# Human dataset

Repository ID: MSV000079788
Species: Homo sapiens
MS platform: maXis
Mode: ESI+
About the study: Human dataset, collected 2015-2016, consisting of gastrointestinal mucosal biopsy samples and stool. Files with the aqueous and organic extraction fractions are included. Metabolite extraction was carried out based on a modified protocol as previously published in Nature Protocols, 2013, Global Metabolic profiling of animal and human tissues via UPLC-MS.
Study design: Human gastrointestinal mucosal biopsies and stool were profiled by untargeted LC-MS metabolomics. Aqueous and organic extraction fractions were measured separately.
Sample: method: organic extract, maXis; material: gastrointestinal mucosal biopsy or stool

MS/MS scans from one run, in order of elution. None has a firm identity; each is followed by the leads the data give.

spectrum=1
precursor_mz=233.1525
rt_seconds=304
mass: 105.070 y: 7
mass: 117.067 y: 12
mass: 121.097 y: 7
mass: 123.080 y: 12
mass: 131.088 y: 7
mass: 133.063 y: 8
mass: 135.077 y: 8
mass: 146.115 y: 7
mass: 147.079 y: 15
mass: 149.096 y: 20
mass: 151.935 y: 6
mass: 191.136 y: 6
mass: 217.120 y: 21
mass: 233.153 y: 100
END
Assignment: Composition C15H21O2+; not identified further.

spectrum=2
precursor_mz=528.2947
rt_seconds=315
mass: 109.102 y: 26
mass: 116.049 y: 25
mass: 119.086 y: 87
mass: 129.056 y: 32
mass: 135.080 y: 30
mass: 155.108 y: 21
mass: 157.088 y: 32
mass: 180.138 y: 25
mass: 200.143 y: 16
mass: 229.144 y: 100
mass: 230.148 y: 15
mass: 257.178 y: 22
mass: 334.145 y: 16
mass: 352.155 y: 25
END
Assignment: By mass alone: 119.086 C9H11+, 109.102 C8H13+.

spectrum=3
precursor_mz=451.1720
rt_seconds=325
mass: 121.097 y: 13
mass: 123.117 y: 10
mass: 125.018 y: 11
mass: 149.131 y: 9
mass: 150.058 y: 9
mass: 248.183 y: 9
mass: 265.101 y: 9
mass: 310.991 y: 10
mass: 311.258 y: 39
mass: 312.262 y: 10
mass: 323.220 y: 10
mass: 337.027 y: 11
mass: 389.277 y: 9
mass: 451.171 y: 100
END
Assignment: Best ion formula, uncertain: C24H28NaO7+. Another ion of the same compound would help confirm this.

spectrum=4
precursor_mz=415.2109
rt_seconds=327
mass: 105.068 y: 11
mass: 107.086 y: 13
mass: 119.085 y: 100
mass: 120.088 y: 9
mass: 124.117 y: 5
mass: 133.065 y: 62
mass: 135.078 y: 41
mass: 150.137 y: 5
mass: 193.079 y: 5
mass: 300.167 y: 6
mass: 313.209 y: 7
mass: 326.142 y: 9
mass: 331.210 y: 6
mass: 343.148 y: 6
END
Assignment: Ion C24H31O6+, likely [M+H]+ of C24H30O6; structure open. Estimated probability 0.81.
Peak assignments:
105.068 = C8H9+
107.086 = C8H11+
119.085 = C9H11+
133.065 = C9H9O+
Structure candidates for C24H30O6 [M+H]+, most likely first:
Dimethyldibenzylidene sorbitol, Cc1ccc(C2OC3COC(c4ccc(C)c(C)c4)OC3C(C(O)CO)O2)cc1C: 0.10
CCc1ccc(C2OC3COC(c4ccc(CC)cc4)OC3C(C(O)CO)O2)cc1: 0.06
other: 0.84

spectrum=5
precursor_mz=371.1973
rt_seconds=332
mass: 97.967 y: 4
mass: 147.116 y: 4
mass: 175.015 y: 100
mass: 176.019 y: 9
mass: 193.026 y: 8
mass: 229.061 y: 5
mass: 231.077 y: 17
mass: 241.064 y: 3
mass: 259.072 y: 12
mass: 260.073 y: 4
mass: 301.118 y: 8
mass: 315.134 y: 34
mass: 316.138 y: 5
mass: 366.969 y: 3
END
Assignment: Best ion formula, uncertain: C19H32O5P+. A better scan would help confirm this. Estimated probability 0.74.
Peak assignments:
147.116 = C11H15+
175.015 = C6H8O4P+
193.026 = C6H10O5P+
229.061 = C10H14O4P+
231.077 = C10H16O4P+
259.072 = C11H16O5P+
301.118 = C14H22O5P+ (loss of C5H10)
315.134 = C15H24O5P+ (loss of C4H8)

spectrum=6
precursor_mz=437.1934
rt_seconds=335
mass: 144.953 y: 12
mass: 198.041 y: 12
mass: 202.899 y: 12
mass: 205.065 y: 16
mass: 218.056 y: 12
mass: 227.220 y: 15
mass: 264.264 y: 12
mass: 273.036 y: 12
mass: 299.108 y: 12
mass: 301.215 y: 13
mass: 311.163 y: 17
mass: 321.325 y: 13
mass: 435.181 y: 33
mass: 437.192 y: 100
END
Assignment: Best ion formula, uncertain: C24H30NaO6+. Another ion of the same compound would help confirm this.

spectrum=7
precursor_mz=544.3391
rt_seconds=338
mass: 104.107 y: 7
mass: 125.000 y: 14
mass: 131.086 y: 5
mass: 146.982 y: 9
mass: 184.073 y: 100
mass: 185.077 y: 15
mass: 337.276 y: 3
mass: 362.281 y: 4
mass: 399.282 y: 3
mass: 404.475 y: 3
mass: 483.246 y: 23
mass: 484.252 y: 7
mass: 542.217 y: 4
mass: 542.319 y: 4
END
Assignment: Likely the lipid LPC 20:4 (C28H50NO7P, [M+H]+). Estimated probability 0.76.
Peak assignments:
104.107 = C5H14NO+
125.000 = C2H6O4P+
131.086 = C10H11+
184.073 = C5H15NO4P+

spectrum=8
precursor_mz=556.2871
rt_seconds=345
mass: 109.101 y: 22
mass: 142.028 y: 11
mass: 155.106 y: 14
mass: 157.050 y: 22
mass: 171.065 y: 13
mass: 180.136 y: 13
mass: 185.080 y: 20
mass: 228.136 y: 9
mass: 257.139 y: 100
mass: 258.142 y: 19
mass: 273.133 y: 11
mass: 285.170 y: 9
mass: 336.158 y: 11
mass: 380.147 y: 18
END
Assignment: Ranked ion formulas (unconfirmed): C24H47NO11P+ (100% of fragment height); C31H42NO8+ (96% of fragment height). By mass alone: 109.101 C8H13+.

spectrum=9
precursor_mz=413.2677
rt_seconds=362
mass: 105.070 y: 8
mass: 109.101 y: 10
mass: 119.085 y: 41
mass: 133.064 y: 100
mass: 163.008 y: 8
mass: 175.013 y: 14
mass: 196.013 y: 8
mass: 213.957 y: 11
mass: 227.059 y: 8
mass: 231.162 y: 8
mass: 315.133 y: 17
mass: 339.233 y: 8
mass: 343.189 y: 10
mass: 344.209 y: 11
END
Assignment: Best ion formula, uncertain: C26H37O4+. Estimated probability 0.55.
Peak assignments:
105.070 = C8H9+
109.101 = C8H13+
119.085 = C9H11+
133.064 = C9H9O+
339.233 = C23H31O2+ (loss of C3H6O2)
343.189 = C21H27O4+ (loss of C5H10)
Structure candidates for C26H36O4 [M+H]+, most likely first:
C=C1C2C(CO)CC(C(=O)CCc3ccccc3)(C2(O)OC)C1(C)C1CCCCC1: 0.19
other: 0.81

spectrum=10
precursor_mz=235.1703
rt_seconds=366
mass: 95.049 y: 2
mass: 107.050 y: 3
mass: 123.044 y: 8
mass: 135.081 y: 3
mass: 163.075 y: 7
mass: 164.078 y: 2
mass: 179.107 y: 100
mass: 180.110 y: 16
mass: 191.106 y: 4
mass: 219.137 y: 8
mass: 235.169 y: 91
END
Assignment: [M+H]+ of C15H22O2, probably 3,5-Ditert-butyl-4-hydroxybenzaldehyde, CC(C)(C)c1cc(C=O)cc(C(C)(C)C)c1O. Estimated probability 0.90.
Peak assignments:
123.044 = C7H7O2+
163.075 = C10H11O2+ (loss of C5H12)
179.107 = C11H15O2+ (*c1cc(C=O)cc(C(C)(C)C)c1O)
219.137 = C14H19O2+ (loss of CH4)
235.169 = C15H23O2+ precursor
Structure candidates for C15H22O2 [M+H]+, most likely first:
3,5-Ditert-butyl-4-hydroxybenzaldehyde, CC(C)(C)c1cc(C=O)cc(C(C)(C)C)c1O: 0.90
3,5-Di-tert-butylsalicylaldehyde, CC(C)(C)c1cc(C=O)c(O)c(C(C)(C)C)c1: 0.05
other: 0.05

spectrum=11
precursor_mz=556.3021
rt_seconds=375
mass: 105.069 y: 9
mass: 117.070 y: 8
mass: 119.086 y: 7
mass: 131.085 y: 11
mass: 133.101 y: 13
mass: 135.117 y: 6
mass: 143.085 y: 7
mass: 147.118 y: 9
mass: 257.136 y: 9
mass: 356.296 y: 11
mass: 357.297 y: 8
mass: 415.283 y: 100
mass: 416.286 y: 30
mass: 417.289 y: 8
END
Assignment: Best ion formula, uncertain: C28H47NO8P+.
Peak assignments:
105.069 = C8H9+
117.070 = C9H9+
119.086 = C9H11+
131.085 = C10H11+
133.101 = C10H13+
135.117 = C10H15+
143.085 = C11H11+
147.118 = C11H15+
257.136 = C13H21O5+
356.296 = C24H38NO+
357.297 = C21H41O4+
415.283 = C26H39O4+

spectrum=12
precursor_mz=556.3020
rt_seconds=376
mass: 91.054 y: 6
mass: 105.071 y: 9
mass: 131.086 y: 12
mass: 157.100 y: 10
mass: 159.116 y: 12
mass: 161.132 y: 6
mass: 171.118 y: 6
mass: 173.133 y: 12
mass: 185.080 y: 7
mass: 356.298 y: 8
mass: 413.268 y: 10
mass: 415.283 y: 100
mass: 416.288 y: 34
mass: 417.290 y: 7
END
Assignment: Best ion formula, uncertain: C28H47NO8P+.
Peak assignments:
91.054 = C7H7+
105.071 = C8H9+
131.086 = C10H11+
157.100 = C12H13+
159.116 = C12H15+
161.132 = C12H17+
171.118 = C13H15+
173.133 = C13H17+
185.080 = C9H13O4+
415.283 = C26H39O4+

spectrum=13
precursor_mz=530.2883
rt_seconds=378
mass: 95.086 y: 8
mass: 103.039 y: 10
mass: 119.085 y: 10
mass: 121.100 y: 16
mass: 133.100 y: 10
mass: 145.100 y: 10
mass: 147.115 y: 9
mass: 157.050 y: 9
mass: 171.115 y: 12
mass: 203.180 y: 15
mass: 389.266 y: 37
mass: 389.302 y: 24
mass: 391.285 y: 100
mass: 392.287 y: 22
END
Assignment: By mass alone: 119.085 C9H11+, 95.086 C7H11+.

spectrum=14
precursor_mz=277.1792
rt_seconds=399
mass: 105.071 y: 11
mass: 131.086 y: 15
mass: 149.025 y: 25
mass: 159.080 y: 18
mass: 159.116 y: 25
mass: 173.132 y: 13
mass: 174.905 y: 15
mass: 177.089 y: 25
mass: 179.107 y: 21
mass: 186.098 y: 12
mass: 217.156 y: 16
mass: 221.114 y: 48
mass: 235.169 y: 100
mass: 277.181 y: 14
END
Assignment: Ion C17H25O3+, likely [M+H]+ of C17H24O3; structure open. Estimated probability 0.84.
Peak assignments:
105.071 = C8H9+
131.086 = C10H11+
159.080 = C11H11O+
159.116 = C12H15+
173.132 = C13H17+
179.107 = C11H15O2+ (loss of C6H10O)
235.169 = C15H23O2+ (loss of C2H2O)
277.181 = C17H25O3+ precursor
Structure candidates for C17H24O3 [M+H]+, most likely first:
CC(=O)Oc1c(C)cc2c(c1O)C(C)CCC2C(C)C: 0.06
(3,6-ditert-butyl-2-formylphenyl) acetate, CC(=O)Oc1c(C(C)(C)C)ccc(C(C)(C)C)c1C=O: 0.04
other: 0.90

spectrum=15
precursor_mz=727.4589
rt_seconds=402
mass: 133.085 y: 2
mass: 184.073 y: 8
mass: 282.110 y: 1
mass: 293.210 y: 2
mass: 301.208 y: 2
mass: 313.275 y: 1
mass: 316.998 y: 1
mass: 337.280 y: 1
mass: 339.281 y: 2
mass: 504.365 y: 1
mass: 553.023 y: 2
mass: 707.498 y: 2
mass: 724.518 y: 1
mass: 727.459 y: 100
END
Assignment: No confident match or formula.

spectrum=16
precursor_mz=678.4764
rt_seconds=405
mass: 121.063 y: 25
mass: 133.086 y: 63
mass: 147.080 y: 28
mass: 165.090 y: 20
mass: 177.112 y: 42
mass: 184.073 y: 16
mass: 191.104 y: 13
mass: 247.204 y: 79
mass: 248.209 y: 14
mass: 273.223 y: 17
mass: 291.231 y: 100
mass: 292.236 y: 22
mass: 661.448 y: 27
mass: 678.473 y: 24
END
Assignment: [M+NH4]+ of C35H64O11; a weak lead is CCCCCCCCCc1ccc(OCCOCCOCCOCCOCCOCCOCCOCCOCCOCCO)cc1 or something close to it. Estimated probability 0.50.
Peak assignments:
121.063 = C8H9O+
133.086 = C6H13O3+
147.080 = C10H11O+
165.090 = C10H13O2+
177.112 = C8H17O4+
247.204 = C17H27O+
291.231 = C19H31O2+
661.448 = C35H65O11+ (loss of NH3)
678.473 = C35H68NO11+ precursor
Structure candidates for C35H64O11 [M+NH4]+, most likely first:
CCCCCCCCCc1ccc(OCCOCCOCCOCCOCCOCCOCCOCCOCCOCCO)cc1: 0.27
CCCCCCC(C)(C)c1ccc(OCCOCCOCCOCCOCCOCCOCCOCCOCCOCCO)cc1: 0.16
CC(C)CC(C)CC(C)c1ccc(OCCOCCOCCOCCOCCOCCOCCOCCOCCOCCO)cc1: 0.04
other: 0.53

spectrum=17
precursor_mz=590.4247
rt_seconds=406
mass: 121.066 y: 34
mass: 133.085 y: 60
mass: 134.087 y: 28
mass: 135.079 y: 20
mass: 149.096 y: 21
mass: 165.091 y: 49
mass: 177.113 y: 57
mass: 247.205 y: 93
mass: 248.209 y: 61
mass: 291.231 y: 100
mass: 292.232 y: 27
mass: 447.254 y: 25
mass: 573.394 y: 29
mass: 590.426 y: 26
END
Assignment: [M+NH4]+ of C31H56O9; a weak lead is CCCCCCCCCc1ccc(OCCOCCOCCOCCOCCOCCOCCOCCO)cc1 or something close to it. Estimated probability 0.52.
Peak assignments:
135.079 = C9H11O+
149.096 = C10H13O+
165.091 = C10H13O2+
247.205 = C17H27O+
291.231 = C19H31O2+
447.254 = C22H39O9+
573.394 = C31H57O9+ (loss of NH3)
590.426 = C31H60NO9+ precursor
Structure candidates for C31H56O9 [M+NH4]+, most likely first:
CCCCCCC(C)(C)c1ccc(OCCOCCOCCOCCOCCOCCOCCOCCO)cc1: 0.19
CCCCCCCCCc1ccc(OCCOCCOCCOCCOCCOCCOCCOCCO)cc1: 0.19
other: 0.62

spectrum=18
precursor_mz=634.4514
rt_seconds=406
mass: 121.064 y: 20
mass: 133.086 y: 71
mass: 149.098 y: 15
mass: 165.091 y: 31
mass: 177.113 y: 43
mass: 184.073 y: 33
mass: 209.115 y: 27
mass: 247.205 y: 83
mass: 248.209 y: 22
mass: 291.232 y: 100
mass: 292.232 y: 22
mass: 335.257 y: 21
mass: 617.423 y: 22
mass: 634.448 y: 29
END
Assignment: Losses from the precursor: NH3 to 617.423.

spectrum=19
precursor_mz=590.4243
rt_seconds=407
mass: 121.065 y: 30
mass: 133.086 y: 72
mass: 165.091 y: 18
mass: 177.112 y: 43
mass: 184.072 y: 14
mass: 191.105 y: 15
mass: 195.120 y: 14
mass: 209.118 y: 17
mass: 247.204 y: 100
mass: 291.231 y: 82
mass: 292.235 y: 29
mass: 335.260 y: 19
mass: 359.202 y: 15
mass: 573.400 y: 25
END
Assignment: [M+NH4]+ of C31H56O9; a weak lead is CCCCCCCCCc1ccc(OCCOCCOCCOCCOCCOCCOCCOCCO)cc1 or something close to it. Estimated probability 0.51.
Peak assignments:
121.065 = C8H9O+
165.091 = C10H13O2+
191.105 = C12H15O2+
247.204 = C17H27O+
291.231 = C19H31O2+
573.400 = C31H57O9+ (loss of NH3)
Structure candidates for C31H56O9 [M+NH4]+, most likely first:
CCCCCCCCCc1ccc(OCCOCCOCCOCCOCCOCCOCCOCCO)cc1: 0.36
CCCCCCC(C)(C)c1ccc(OCCOCCOCCOCCOCCOCCOCCOCCO)cc1: 0.13
CCC(C)CCC(CC)c1ccc(OCCOCCOCCOCCOCCOCCOCCOCCO)cc1: 0.03
other: 0.48

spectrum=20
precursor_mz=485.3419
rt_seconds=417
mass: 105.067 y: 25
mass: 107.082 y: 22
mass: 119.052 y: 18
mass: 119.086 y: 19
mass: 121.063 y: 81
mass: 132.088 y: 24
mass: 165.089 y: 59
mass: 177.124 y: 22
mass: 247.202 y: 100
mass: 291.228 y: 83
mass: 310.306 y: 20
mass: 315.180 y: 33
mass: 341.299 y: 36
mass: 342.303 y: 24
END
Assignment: Best ion formula, uncertain: C27H49O7+. A better scan would help confirm this. Much of the strong signal is not assigned to this ion.

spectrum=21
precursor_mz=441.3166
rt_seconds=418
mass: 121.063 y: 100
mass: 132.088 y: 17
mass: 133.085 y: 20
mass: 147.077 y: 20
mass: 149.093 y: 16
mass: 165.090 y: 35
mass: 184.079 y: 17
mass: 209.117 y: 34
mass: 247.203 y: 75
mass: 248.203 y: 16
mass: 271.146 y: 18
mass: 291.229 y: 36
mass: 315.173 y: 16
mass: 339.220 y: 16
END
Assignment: Best ion formula, uncertain: C25H45O6+. A better scan would help confirm this.

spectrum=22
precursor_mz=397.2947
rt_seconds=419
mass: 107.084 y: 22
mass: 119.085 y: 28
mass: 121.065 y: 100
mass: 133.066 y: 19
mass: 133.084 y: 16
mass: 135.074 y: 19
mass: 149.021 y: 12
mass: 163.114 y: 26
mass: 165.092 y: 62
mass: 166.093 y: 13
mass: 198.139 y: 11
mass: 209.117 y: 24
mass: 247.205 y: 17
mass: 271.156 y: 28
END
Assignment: Best ion formula, uncertain: C23H41O5+. Estimated probability 0.69.
Peak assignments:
107.084 = C8H11+
119.085 = C9H11+
121.065 = C8H9O+
165.092 = C10H13O2+
209.117 = C12H17O3+
247.205 = C17H27O+
271.156 = C14H23O5+
Structure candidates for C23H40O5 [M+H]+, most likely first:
nonoxynol 4, CCCCCCCCCc1ccc(OCCOCCOCCOCCO)cc1: 0.30
CC(C)CCCCCCc1ccc(OCCOCCOCCOCCO)cc1: 0.11
other: 0.59

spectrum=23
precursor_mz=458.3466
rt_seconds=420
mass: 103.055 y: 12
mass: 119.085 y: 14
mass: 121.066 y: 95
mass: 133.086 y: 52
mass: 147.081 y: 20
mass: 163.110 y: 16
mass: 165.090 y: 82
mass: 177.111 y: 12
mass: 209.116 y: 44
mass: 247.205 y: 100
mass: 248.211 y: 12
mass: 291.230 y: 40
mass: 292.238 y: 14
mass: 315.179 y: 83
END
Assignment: [M+NH4]+ of C25H44O6; a weak lead is CCCCCCC(C)(C)c1ccc(OCCOCCOCCOCCOCCO)cc1 or something close to it. Class: Benzene and substituted derivatives. Estimated probability 0.52.
Peak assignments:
103.055 = C8H7+
119.085 = C9H11+
121.066 = C8H9O+
147.081 = C10H11O+
163.110 = C11H15O+
165.090 = C10H13O2+
209.116 = C12H17O3+
247.205 = C17H27O+
315.179 = C16H27O6+
Structure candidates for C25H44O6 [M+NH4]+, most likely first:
CCCCCCC(C)(C)c1ccc(OCCOCCOCCOCCOCCO)cc1: 0.43
CCCCCCCCCc1ccc(OCCOCCOCCOCCOCCO)cc1: 0.11
CCCCCC(C)(CC)c1ccc(OCCOCCOCCOCCOCCO)cc1: 0.04
CCC(C)CCC(CC)c1ccc(OCCOCCOCCOCCOCCO)cc1: 0.04
other: 0.38

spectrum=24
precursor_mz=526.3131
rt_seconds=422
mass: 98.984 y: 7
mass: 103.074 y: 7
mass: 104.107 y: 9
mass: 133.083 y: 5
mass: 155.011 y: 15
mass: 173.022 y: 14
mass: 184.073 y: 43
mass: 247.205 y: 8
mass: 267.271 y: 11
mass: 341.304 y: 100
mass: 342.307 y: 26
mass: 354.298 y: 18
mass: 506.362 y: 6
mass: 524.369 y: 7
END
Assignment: Tentatively the lipid LPS 18:0 (C24H48NO9P, [M+H]+). Estimated probability 0.55.
Peak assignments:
98.984 = H4O4P+
103.074 = C5H11O2+
104.107 = C5H14NO+
155.011 = C3H8O5P+
184.073 = C5H15NO4P+
247.205 = C17H27O+
341.304 = C21H41O3+
354.298 = C21H40NO3+

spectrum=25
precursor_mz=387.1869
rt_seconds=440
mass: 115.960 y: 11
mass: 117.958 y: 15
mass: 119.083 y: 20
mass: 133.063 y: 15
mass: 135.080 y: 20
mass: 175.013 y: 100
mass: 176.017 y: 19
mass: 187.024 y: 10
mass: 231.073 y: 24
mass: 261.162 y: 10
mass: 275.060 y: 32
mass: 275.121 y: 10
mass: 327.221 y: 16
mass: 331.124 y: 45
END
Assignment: Best ion formula, uncertain: C21H27N2O5+. A better scan would help confirm this. Much of the strong signal is not assigned to this ion.

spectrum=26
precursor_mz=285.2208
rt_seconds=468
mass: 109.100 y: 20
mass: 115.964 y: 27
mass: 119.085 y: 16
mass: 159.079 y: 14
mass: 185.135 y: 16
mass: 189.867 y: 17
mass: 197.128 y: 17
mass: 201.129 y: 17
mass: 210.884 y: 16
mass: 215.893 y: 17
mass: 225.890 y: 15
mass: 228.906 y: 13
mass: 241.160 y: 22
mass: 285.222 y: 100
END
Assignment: Best ion formula, uncertain: C20H29O+. Much of the strong signal is not assigned to this ion.

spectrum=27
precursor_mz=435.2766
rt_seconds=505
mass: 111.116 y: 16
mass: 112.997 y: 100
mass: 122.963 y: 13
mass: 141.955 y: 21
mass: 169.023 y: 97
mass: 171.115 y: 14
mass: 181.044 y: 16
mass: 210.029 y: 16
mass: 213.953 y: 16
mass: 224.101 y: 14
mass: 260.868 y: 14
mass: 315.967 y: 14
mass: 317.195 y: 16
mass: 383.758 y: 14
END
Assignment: By mass alone: 169.023 C6H5N2O4+, 111.116 C8H15+.

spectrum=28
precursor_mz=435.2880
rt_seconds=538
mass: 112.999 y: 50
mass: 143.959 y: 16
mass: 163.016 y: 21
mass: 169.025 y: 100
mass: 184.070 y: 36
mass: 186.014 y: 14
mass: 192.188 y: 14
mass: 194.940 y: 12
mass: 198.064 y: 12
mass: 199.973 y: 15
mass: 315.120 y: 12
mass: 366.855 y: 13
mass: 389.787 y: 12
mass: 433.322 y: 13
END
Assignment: Unassigned.

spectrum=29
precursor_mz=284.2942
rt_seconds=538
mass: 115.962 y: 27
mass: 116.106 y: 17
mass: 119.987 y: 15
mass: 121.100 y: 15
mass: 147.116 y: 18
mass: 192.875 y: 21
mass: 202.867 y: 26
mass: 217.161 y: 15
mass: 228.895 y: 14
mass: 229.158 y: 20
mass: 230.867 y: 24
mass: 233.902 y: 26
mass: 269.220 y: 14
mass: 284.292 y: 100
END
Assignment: Best ion formula, uncertain: C18H38NO+. Much of the strong signal is not assigned to this ion.
